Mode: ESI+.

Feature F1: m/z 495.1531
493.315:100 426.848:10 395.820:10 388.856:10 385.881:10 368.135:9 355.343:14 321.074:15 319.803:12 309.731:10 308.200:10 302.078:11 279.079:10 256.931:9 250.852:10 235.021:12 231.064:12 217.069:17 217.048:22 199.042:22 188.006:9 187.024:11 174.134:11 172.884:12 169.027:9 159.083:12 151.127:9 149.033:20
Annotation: No annotation. RT = 10.0 min

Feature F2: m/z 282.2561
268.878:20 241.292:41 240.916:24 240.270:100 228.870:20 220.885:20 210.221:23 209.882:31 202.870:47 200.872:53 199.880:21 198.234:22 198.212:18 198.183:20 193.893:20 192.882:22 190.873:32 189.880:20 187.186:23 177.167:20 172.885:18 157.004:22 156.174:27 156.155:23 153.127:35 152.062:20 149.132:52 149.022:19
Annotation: No annotation. RT = 11.0 min

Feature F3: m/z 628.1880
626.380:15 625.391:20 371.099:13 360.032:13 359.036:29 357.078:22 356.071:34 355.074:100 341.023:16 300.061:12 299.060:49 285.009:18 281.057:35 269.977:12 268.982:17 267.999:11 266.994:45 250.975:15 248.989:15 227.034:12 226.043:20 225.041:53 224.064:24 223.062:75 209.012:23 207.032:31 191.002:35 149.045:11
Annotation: Best ion formula, uncertain: C27H34NO16+. RT = 11.5 min.
Peak assignments: 149.045: C5H9O5+ | 191.002: C2H7O10+ | 223.062: C14H9NO2+• | 225.041: C13H7NO3+• | 227.034: C13H7O4+ | 248.989: C7H5O10+ | 285.009: C7H9O12+ | 299.060: C9H15O11+

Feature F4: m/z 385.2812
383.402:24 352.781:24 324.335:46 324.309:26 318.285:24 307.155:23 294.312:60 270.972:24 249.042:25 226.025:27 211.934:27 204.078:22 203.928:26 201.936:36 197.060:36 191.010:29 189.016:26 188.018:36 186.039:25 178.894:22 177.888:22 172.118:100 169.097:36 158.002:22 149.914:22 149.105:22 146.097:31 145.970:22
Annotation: No confident match or formula. RT = 11.6 min

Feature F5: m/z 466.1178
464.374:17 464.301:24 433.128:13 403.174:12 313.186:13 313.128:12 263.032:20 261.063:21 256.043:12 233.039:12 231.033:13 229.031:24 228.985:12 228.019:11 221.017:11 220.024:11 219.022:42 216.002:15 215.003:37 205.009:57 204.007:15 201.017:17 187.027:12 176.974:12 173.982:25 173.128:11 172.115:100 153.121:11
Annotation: Formula candidates: C21H24NO9S+ (score 0.32, explains 83%). RT = 11.7 min

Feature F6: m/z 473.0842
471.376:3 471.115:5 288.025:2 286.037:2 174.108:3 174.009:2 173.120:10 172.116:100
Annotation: Formula candidates: C18H21N2O11S+ (score 0.12, explains 85%). RT = 11.7 min

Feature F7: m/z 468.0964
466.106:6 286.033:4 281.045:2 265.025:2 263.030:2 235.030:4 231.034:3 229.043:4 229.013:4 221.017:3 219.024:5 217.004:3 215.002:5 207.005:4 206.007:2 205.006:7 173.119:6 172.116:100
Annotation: Formula candidates: C15H27NNaO10S2+ (score 0.16, explains 95%). RT = 12.7 min

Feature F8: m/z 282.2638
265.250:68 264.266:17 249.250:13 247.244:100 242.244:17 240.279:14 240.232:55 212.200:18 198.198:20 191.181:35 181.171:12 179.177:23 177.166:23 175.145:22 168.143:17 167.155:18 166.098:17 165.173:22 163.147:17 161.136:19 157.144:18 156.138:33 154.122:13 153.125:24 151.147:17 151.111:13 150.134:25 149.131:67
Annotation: Unknown. RT = 13.4 min

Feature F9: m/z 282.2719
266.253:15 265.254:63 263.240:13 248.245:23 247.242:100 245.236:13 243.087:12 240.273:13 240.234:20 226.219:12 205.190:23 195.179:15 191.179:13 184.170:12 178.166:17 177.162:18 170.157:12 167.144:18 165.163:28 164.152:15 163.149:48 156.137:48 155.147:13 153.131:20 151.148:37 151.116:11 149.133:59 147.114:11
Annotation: Not annotated. RT = 13.8 min

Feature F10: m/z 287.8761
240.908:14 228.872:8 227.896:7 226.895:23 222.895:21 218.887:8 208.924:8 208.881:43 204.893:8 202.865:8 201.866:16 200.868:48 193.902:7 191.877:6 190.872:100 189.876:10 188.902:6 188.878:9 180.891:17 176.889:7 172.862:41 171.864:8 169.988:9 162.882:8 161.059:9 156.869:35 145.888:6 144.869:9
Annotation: Likely inorganic or metal-containing ion. RT = 15.0 min

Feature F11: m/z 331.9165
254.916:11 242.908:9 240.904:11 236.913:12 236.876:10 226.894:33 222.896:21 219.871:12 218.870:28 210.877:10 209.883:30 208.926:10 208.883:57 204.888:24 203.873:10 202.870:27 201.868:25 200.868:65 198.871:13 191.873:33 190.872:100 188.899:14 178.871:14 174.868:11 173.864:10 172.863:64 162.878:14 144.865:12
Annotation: Likely inorganic or metal-containing ion. RT = 15.4 min

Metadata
Run details: run type: blank
Data set: 20200311 Pseudomonas psychrophila sp JB418 MS2
Keywords: Pseudomonas psychrophila
